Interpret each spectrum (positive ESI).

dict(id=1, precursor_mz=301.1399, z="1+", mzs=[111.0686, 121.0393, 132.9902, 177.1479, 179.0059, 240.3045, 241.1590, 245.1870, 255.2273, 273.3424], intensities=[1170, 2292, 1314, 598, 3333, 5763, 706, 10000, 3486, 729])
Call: Ion formula probably C16H22NaO4+. This scan alone may not settle the call. RT 30.2 min.

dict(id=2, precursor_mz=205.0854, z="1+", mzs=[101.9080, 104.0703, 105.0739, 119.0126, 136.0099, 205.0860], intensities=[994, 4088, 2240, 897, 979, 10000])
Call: Ion formula probably C12H13O3+. This scan alone may not settle the call. RT 29.8 min.

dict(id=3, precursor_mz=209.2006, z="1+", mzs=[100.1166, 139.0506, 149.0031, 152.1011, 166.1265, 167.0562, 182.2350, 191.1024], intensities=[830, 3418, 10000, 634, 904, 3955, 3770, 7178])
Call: Composition C13H25N2+; not identified further. This scan alone may not settle the call. Some main peaks are unassigned, so the spectrum may be mixed. RT 29.6 min.

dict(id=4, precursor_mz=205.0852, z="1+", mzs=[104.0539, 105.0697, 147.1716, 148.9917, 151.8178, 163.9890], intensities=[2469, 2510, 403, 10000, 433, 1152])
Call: Composition C12H13O3+; not identified further. This scan alone may not settle the call. Some main peaks are unassigned, so the spectrum may be mixed. RT 29.6 min.

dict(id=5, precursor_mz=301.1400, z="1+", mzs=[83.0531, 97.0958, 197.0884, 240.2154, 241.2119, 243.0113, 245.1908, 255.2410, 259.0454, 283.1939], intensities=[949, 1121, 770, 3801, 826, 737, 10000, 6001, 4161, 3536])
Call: Ion formula probably C16H22NaO4+. This scan alone may not settle the call. RT 29.6 min.

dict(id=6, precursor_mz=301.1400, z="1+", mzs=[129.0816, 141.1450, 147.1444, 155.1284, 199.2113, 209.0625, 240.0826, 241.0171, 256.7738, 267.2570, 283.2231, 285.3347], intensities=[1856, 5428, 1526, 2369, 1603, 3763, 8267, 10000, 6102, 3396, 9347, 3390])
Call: Ion formula probably C16H22NaO4+. This scan alone may not settle the call. RT 29.7 min.

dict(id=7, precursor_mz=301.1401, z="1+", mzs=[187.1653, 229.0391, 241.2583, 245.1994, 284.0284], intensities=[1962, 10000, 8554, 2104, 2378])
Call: Ion formula probably C16H22NaO4+. This scan alone may not settle the call. RT 30.5 min.

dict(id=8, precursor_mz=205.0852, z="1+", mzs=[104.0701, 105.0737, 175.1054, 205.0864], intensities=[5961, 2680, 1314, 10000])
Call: Ion formula probably C12H13O3+. This scan alone may not settle the call. RT 29.6 min.

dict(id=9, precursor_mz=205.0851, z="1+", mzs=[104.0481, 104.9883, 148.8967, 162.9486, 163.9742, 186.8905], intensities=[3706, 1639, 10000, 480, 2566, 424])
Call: Ion formula probably C12H13O3+. This scan alone may not settle the call. Some main peaks are unassigned, so the spectrum may be mixed. RT 30.6 min.

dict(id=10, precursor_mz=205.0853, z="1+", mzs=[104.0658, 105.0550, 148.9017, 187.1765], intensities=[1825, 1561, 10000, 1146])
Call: Ion formula probably C12H13O3+. This scan alone may not settle the call. Some main peaks are unassigned, so the spectrum may be mixed. RT 30.1 min.

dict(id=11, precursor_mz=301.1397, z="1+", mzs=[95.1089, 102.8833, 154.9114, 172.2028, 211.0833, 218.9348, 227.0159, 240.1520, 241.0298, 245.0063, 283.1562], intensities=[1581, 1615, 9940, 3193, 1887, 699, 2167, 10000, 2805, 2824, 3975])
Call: Ion formula probably C16H22NaO4+. This scan alone may not settle the call. RT 30.0 min.

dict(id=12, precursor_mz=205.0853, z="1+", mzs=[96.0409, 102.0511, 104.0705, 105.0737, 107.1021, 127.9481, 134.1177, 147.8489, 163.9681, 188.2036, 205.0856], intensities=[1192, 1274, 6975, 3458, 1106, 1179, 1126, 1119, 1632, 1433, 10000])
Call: Ion formula probably C12H13O3+. This scan alone may not settle the call. RT 30.1 min.

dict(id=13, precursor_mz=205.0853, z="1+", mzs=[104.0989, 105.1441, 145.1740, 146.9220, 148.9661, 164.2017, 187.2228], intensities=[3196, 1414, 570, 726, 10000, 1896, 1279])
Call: Ion formula probably C12H13O3+. This scan alone may not settle the call. Some main peaks are unassigned, so the spectrum may be mixed. RT 30.4 min.

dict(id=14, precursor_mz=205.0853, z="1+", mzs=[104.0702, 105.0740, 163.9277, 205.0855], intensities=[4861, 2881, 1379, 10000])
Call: Ion formula probably C12H13O3+. This scan alone may not settle the call. RT 30.4 min.

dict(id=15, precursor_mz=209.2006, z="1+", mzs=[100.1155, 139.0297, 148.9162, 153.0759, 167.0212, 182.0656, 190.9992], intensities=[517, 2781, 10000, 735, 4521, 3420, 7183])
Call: Composition C13H25N2+; not identified further. This scan alone may not settle the call. Some main peaks are unassigned, so the spectrum may be mixed. RT 29.8 min.

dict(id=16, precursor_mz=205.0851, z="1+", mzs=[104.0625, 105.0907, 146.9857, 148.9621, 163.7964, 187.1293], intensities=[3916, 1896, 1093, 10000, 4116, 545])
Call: Composition C12H13O3+; not identified further. This scan alone may not settle the call. Some main peaks are unassigned, so the spectrum may be mixed. RT 29.9 min.

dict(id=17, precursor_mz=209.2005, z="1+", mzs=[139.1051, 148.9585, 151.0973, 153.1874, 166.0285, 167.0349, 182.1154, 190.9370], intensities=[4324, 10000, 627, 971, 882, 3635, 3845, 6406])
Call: Composition C13H25N2+; not identified further. This scan alone may not settle the call. Some main peaks are unassigned, so the spectrum may be mixed. RT 29.9 min.

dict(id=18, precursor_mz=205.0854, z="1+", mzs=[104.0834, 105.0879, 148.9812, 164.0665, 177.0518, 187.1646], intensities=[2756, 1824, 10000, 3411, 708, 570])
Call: Ion formula probably C12H13O3+. This scan alone may not settle the call. Some main peaks are unassigned, so the spectrum may be mixed. RT 29.8 min.

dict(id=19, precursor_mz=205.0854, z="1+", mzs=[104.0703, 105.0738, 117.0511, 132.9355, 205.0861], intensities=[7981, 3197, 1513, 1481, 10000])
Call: Ion formula probably C12H13O3+. This scan alone may not settle the call. RT 30.7 min.

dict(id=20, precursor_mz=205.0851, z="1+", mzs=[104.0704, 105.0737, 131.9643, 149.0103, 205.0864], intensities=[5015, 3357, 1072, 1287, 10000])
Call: Ion formula probably C12H13O3+. This scan alone may not settle the call. RT 30.5 min.

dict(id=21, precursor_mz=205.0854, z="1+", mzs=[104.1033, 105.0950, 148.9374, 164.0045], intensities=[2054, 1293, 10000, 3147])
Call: Ion formula probably C12H13O3+. This scan alone may not settle the call. Some main peaks are unassigned, so the spectrum may be mixed. RT 30.3 min.

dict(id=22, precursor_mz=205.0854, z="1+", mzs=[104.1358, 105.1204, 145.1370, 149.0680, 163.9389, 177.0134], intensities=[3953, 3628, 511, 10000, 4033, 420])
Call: Ion formula probably C12H13O3+. This scan alone may not settle the call. Some main peaks are unassigned, so the spectrum may be mixed. RT 29.5 min.

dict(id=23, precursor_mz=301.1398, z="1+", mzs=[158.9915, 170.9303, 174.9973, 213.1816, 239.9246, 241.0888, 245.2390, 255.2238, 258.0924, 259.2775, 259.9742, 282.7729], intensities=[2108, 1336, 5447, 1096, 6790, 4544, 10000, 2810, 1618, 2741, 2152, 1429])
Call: Ion formula probably C16H22NaO4+. This scan alone may not settle the call. RT 30.7 min.

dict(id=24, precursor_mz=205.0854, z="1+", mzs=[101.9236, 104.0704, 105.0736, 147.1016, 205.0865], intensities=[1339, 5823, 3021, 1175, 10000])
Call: Ion formula probably C12H13O3+. This scan alone may not settle the call. RT 30.2 min.

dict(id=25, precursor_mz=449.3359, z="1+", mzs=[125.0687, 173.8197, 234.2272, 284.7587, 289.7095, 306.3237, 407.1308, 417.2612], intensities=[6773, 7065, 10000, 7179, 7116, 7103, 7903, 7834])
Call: Ion formula probably C26H45N2O4+. This scan alone may not settle the call. RT 30.1 min.

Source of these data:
MS platform: LTQ Velos ETD
Run type: blank
Method: LC-MS/MS lipidomics positive mode
Dataset: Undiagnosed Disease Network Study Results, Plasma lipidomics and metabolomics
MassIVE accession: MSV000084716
